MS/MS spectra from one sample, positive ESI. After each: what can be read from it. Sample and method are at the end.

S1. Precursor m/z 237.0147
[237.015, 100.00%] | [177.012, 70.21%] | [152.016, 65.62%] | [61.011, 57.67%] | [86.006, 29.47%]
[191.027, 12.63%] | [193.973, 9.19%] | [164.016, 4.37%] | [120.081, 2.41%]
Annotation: [M+H]+ of C10H8N2OS2; best candidate, uncertain: 2-(4,5-dihydro-1,3-thiazol-2-yl)-1,3-benzothiazol-6-ol, Oc1ccc2nc(C3=NCCS3)sc2c1. (p = 0.51). Elutes at 4.2 min.
Fragment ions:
237.015 C10H9N2OS2+ precursor
191.027 C9H7N2OS+
177.012 C8H5N2OS+
164.016 C8H6NOS+
152.016 C7H6NOS+
86.006 C3H4NS+
61.011 C2H5S+
Structure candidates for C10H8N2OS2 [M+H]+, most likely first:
2-(4,5-dihydro-1,3-thiazol-2-yl)-1,3-benzothiazol-6-ol, Oc1ccc2nc(C3=NCCS3)sc2c1 (0.51)
2-(4,5-dihydro-1,3-thiazol-2-yl)-1,2-benzothiazol-3-one, O=c1c2ccccc2sn1C1=NCCS1 (0.04)
2-(4,5-dihydro-1,3-thiazol-2-yl)-1,3-benzothiazol-4-ol, Oc1cccc2sc(C3=NCCS3)nc12 (0.04)
not listed (0.41)

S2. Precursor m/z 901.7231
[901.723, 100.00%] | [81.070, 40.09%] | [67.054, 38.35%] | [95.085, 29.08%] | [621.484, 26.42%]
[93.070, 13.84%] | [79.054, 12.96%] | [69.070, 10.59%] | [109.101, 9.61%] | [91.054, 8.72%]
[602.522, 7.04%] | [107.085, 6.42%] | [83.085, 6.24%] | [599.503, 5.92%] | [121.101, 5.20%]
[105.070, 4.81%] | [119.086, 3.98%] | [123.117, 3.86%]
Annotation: Tentative composition C57H98NaO6+. Elutes at 4.2 min.
Fragment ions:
901.723 C57H98NaO6+ precursor
621.484 C39H66NaO4+
123.117 C9H15+
121.101 C9H13+
119.086 C9H11+
109.101 C8H13+
107.085 C8H11+
105.070 C8H9+
95.085 C7H11+
93.070 C7H9+
91.054 C7H7+
83.085 C6H11+
81.070 C6H9+
79.054 C6H7+
69.070 C5H9+
67.054 C5H7+

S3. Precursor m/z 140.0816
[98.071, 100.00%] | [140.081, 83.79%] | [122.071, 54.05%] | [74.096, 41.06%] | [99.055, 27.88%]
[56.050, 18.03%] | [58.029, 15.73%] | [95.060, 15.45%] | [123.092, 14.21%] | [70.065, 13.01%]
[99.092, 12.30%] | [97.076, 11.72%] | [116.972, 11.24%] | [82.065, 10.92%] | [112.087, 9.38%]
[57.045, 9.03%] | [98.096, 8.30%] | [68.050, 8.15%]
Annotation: Ion C6H10N3O+, likely [M+H]+ of C6H9N3O; structure open. (p = 0.89). Elutes at 4.3 min.
Fragment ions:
140.081 C6H10N3O+ precursor
122.071 C6H8N3+
112.087 C5H10N3+
99.055 C4H7N2O+
98.071 C4H8N3+
97.076 C5H9N2+
95.060 C5H7N2+
82.065 C5H8N+
70.065 C4H8N+
68.050 C4H6N+
58.029 C2H4NO+
57.045 C2H5N2+
56.050 C3H6N+

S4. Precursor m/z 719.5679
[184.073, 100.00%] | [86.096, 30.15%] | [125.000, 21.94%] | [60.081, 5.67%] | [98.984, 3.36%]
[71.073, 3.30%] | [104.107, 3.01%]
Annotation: Ion C39H80N2O7P+, likely [M+H]+ of C39H79N2O7P; structure open. (p = 0.87). Elutes at 4.3 min.
Fragment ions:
184.073 C5H15NO4P+
125.000 C2H6O4P+
86.096 C5H12N+
60.081 C3H10N+

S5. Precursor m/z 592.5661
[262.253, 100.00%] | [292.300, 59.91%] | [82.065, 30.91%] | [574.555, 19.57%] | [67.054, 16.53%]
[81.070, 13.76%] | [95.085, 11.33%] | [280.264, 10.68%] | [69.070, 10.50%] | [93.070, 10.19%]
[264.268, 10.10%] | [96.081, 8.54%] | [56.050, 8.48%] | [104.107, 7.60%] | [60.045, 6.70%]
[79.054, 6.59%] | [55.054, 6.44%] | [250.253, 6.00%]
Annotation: A weak lead: Cer 38:2;O2, C38H73NO3, [M+H]+. (p = 0.64). Elutes at 4.3 min.
Fragment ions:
574.555 C38H72NO2+
292.300 C20H38N+
280.264 C18H34NO+
264.268 C18H34N+
262.253 C18H32N+
250.253 C17H32N+
104.107 C5H14NO+
96.081 C6H10N+
95.085 C7H11+
93.070 C7H9+
82.065 C5H8N+
81.070 C6H9+
79.054 C6H7+
69.070 C5H9+
67.054 C5H7+
60.045 C2H6NO+
56.050 C3H6N+
55.054 C4H7+

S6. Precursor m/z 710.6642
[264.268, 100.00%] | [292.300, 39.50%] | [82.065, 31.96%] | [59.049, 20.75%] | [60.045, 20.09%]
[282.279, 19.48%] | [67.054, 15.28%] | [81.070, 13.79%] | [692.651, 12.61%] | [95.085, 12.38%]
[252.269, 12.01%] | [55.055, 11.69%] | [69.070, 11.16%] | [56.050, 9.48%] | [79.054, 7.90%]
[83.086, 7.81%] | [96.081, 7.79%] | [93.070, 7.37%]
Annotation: Tentative composition C44H88NO5+. (p = 0.71). Elutes at 4.3 min.
Fragment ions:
292.300 C20H38N+
282.279 C18H36NO+
264.268 C18H34N+
252.269 C17H34N+
96.081 C6H10N+
95.085 C7H11+
93.070 C7H9+
83.086 C6H11+
82.065 C5H8N+
81.070 C6H9+
79.054 C6H7+
69.070 C5H9+
67.054 C5H7+
60.045 C2H6NO+
59.049 C3H7O+
56.050 C3H6N+
55.055 C4H7+

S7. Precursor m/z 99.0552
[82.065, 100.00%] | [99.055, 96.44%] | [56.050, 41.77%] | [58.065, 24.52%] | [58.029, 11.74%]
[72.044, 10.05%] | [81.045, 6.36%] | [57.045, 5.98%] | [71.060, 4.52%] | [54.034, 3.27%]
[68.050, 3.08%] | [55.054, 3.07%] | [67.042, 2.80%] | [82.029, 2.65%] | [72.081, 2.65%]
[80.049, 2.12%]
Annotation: Ion C4H7N2O+, likely [M+H]+ of C4H6N2O; structure open. Elutes at 4.4 min.

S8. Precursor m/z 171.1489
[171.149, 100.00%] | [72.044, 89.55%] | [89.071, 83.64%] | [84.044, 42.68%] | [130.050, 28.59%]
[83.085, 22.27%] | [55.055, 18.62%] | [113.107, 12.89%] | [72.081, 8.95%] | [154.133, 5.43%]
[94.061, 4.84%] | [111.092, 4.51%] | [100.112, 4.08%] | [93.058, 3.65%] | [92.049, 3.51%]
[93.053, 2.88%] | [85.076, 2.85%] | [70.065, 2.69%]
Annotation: Ion C9H19N2O+, likely [M+H]+ of C9H18N2O; structure open. (p = 0.80). Elutes at 4.4 min.
Fragment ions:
171.149 C9H19N2O+ precursor
113.107 C6H13N2+
111.092 C6H11N2+
100.112 C6H14N+
89.071 C3H9N2O+
84.044 C4H6NO+
83.085 C6H11+
72.081 C4H10N+
72.044 C3H6NO+
55.055 C4H7+

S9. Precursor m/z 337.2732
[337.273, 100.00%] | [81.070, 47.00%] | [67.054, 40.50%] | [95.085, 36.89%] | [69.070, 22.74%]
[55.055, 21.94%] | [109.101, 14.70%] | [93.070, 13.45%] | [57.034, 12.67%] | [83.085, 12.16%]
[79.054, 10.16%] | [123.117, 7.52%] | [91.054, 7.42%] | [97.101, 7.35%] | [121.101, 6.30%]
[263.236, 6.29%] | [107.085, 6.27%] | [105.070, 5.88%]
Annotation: Likely the lipid MG 18:2 (C21H38O4, [M+H-H2O]+). (p = 0.70). Elutes at 4.4 min.
Fragment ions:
337.273 C21H37O3+ precursor
263.236 C18H31O+
123.117 C9H15+
121.101 C9H13+
109.101 C8H13+
107.085 C8H11+
105.070 C8H9+
97.101 C7H13+
95.085 C7H11+
93.070 C7H9+
91.054 C7H7+
83.085 C6H11+
81.070 C6H9+
79.054 C6H7+
69.070 C5H9+
67.054 C5H7+
57.034 C3H5O+
55.055 C4H7+

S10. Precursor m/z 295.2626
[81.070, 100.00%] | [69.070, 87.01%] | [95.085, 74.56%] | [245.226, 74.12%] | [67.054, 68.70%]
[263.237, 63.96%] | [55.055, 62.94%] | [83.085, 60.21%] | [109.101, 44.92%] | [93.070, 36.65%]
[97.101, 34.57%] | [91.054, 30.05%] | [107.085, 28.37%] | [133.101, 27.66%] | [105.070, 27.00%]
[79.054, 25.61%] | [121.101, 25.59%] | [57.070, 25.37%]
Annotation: A weak lead: FA 18:1;O methyl ester, C19H36O3, [M+H-H2O]+. (p = 0.66). Elutes at 4.5 min.
Fragment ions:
263.237 C18H31O+
245.226 C18H29+
133.101 C10H13+
121.101 C9H13+
109.101 C8H13+
107.085 C8H11+
105.070 C8H9+
97.101 C7H13+
95.085 C7H11+
93.070 C7H9+
91.054 C7H7+
83.085 C6H11+
81.070 C6H9+
79.054 C6H7+
69.070 C5H9+
67.054 C5H7+
57.070 C4H9+
55.055 C4H7+

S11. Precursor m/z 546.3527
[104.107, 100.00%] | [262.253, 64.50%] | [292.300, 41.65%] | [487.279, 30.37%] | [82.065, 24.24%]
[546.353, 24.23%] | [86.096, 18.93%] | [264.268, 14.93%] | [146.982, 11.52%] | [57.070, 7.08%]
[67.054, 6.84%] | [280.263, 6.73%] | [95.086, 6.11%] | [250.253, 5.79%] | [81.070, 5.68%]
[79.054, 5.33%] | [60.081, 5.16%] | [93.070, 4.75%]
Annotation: Likely the lipid LPC 18:0 (C26H54NO7P, [M+Na]+). (p = 0.80). Elutes at 4.5 min.
Fragment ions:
546.353 C26H54NNaO7P+ precursor
487.279 C23H45NaO7P+
292.300 C20H38N+
280.263 C18H34NO+
264.268 C18H34N+
262.253 C18H32N+
250.253 C17H32N+
146.982 C2H5NaO4P+
104.107 C5H14NO+
95.086 C7H11+
93.070 C7H9+
86.096 C5H12N+
82.065 C5H8N+
81.070 C6H9+
79.054 C6H7+
67.054 C5H7+
60.081 C3H10N+
57.070 C4H9+

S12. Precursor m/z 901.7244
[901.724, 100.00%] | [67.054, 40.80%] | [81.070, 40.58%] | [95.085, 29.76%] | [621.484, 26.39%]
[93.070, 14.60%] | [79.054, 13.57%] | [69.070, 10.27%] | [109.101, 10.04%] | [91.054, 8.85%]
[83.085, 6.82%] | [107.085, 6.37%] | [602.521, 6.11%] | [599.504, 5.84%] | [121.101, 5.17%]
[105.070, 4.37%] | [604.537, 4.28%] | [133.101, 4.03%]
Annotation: Tentative composition C57H98NaO6+. Elutes at 4.5 min.
Fragment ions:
901.724 C57H98NaO6+ precursor
621.484 C39H66NaO4+
599.504 C39H67O4+
133.101 C10H13+
121.101 C9H13+
109.101 C8H13+
107.085 C8H11+
105.070 C8H9+
95.085 C7H11+
93.070 C7H9+
91.054 C7H7+
83.085 C6H11+
81.070 C6H9+
79.054 C6H7+
69.070 C5H9+
67.054 C5H7+

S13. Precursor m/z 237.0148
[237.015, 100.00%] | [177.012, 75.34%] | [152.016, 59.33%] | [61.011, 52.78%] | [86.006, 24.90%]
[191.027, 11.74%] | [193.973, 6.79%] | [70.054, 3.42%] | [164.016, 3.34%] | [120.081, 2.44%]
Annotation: [M+H]+ of C10H8N2OS2; best candidate, uncertain: 2-(4,5-dihydro-1,3-thiazol-2-yl)-1,3-benzothiazol-6-ol, Oc1ccc2nc(C3=NCCS3)sc2c1. Likely class: Benzothiazoles. (p = 0.51). Elutes at 4.5 min.
Fragment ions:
237.015 C10H9N2OS2+ precursor
191.027 C9H7N2OS+
177.012 C8H5N2OS+
164.016 C8H6NOS+
152.016 C7H6NOS+
86.006 C3H4NS+
61.011 C2H5S+
Structure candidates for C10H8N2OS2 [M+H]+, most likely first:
2-(4,5-dihydro-1,3-thiazol-2-yl)-1,3-benzothiazol-6-ol, Oc1ccc2nc(C3=NCCS3)sc2c1 (0.51)
2-(4,5-dihydro-1,3-thiazol-2-yl)-1,2-benzothiazol-3-one, O=c1c2ccccc2sn1C1=NCCS1 (0.04)
2-(4,5-dihydro-1,3-thiazol-2-yl)-1,3-benzothiazol-4-ol, Oc1cccc2sc(C3=NCCS3)nc12 (0.04)
not listed (0.41)

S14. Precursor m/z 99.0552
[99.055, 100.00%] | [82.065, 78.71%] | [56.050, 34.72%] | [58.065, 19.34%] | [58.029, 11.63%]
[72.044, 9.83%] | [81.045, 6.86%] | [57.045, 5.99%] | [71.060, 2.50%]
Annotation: Ion C4H7N2O+, likely [M+H]+ of C4H6N2O; structure open. Elutes at 4.7 min.

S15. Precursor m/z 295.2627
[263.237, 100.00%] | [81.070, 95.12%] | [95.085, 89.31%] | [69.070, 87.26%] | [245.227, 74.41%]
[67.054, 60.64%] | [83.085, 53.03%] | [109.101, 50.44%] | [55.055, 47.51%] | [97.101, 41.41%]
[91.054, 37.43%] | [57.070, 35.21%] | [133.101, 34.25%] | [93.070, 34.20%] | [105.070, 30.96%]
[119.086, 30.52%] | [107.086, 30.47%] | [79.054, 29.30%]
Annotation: A weak lead: FA 18:1;O methyl ester, C19H36O3, [M+H-H2O]+. (p = 0.66). Elutes at 4.7 min.
Fragment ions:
263.237 C18H31O+
245.227 C18H29+
133.101 C10H13+
119.086 C9H11+
109.101 C8H13+
107.086 C8H11+
105.070 C8H9+
97.101 C7H13+
95.085 C7H11+
93.070 C7H9+
91.054 C7H7+
83.085 C6H11+
81.070 C6H9+
79.054 C6H7+
69.070 C5H9+
67.054 C5H7+
57.070 C4H9+
55.055 C4H7+

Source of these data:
Species: Mus musculus
Acquired on: Q Exactive
Stomach position: right
Health: uninfected
Method: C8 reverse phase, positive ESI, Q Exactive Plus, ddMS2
Time: 89 days
Material: stomach tissue
Study: Mice GIMap Stomach Positive
